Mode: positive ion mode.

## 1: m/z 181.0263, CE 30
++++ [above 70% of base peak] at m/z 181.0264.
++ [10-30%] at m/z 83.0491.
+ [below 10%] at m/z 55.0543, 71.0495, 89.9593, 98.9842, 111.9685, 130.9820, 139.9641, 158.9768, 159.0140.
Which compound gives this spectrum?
Precursor loses H3PO4 to 83.0491. By mass alone: 83.0491 C5H7O+, 71.0495 C4H7O+, 55.0543 C4H7+. Retention time: 70 s.

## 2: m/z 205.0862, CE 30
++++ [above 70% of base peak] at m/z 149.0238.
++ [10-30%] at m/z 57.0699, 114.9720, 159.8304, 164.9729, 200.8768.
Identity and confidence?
Composition C12H13O3+; not identified further. Confidence 0.98. Retention time: 70 s.
Structure candidates for C12H14O4 [M+H-H2O]+, most likely first: Diethyl phthalate, CCOC(=O)c1ccccc1C(=O)OCC 30%; Monobutyl phthalate, CCCCOC(=O)c1ccccc1C(=O)O 6%; other 64%
Peak assignments: 149.0238 C8H5O3+ (loss of C4H8); 57.0699 C4H9+ (loss of C8H4O3)

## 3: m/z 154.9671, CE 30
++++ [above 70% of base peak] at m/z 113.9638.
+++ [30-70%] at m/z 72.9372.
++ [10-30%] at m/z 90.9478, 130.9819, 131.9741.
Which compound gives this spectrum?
Likely inorganic or metal-containing ion. Confidence 0.80. The spectrum may be mixed. Retention time: 71 s.

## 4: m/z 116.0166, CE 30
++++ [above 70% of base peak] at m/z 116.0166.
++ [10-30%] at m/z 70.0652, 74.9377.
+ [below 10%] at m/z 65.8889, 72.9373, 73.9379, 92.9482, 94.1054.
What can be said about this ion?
Likely inorganic or metal-containing ion. Confidence 0.80. The spectrum may be mixed. Retention time: 73 s.

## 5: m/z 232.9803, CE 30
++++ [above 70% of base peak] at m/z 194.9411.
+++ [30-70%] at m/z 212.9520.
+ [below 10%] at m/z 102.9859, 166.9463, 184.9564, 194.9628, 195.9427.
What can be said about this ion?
Likely inorganic or metal-containing ion. Confidence 0.80. Retention time: 74 s.

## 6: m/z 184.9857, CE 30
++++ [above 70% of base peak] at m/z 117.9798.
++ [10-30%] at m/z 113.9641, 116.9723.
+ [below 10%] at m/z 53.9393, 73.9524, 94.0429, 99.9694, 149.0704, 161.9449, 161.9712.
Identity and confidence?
Likely inorganic or metal-containing ion. Confidence 0.80. Retention time: 74 s.

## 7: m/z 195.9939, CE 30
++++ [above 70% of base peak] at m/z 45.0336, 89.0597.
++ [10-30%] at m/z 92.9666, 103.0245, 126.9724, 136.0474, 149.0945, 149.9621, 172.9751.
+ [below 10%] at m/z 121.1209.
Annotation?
Likely inorganic or metal-containing ion. This scan alone may not settle the call. Confidence 0.78. Retention time: 75 s.

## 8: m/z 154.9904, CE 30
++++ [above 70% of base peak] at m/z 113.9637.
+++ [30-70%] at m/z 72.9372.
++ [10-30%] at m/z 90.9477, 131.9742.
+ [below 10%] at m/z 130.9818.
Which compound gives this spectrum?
Likely inorganic or metal-containing ion. Confidence 0.80. Retention time: 76 s.

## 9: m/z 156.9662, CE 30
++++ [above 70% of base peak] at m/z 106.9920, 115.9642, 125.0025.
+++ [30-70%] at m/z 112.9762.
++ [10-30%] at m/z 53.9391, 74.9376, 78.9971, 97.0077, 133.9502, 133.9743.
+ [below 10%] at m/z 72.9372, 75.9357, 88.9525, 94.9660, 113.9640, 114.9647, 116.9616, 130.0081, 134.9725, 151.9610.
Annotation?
Likely inorganic or metal-containing ion. Confidence 0.80. Retention time: 76 s.

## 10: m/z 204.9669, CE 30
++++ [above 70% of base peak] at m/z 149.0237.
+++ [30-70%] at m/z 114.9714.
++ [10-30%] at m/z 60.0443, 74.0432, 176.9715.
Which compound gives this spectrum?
Likely inorganic or metal-containing ion. This scan alone may not settle the call. Confidence 0.78. The spectrum may be mixed. Retention time: 77 s.

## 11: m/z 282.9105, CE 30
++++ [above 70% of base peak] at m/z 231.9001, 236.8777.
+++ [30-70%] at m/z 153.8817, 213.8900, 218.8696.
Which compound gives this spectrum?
Likely inorganic or metal-containing ion. Confidence 0.80. Retention time: 77 s.

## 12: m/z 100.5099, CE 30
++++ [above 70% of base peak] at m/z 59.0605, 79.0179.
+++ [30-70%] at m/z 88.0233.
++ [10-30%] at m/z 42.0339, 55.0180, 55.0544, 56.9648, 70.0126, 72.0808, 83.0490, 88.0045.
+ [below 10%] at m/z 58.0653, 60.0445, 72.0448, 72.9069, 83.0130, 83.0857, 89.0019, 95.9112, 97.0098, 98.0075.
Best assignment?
Not annotated. Retention time: 77 s.

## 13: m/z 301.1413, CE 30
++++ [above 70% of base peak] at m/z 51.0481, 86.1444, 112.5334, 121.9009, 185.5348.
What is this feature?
Composition C16H22NaO4+; not identified further. Another ion of the same compound would help confirm this. Much of the strong signal is not assigned to this ion. Retention time: 77 s.

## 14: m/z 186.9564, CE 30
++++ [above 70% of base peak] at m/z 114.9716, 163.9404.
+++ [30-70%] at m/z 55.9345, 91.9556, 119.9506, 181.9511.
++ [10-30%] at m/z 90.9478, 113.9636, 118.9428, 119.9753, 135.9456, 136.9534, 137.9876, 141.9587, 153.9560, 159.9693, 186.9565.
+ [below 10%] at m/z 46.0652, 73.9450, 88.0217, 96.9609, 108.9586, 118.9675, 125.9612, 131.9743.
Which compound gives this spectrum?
Likely inorganic or metal-containing ion. Confidence 0.80. Retention time: 77 s.

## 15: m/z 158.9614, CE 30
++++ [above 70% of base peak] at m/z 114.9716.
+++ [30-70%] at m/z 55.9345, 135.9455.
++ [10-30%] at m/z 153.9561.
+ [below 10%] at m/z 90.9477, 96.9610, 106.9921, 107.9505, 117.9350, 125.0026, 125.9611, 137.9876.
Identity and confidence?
Likely inorganic or metal-containing ion. Confidence 0.80. Retention time: 78 s.

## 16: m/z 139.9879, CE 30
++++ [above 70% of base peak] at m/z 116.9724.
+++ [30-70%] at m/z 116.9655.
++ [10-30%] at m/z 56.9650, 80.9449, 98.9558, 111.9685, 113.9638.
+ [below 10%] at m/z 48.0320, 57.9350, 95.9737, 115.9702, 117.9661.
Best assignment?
Likely inorganic or metal-containing ion. Confidence 0.80. The spectrum may be mixed. Retention time: 78 s.

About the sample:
Species: Thermus thermophilus
MS platform: Thermo Orbitrap Exploris 120
This injection: group: thermophile; method: positive ion mode; treatment: thermophilic isolate inoculated, 55 C for 48 hours; strain: isolate AR1; material: sterilized milk culture; chromatography: Reversed phase; ACQUITY UPLC HSS T3 (150 x 2.1mm,1.8um)
Data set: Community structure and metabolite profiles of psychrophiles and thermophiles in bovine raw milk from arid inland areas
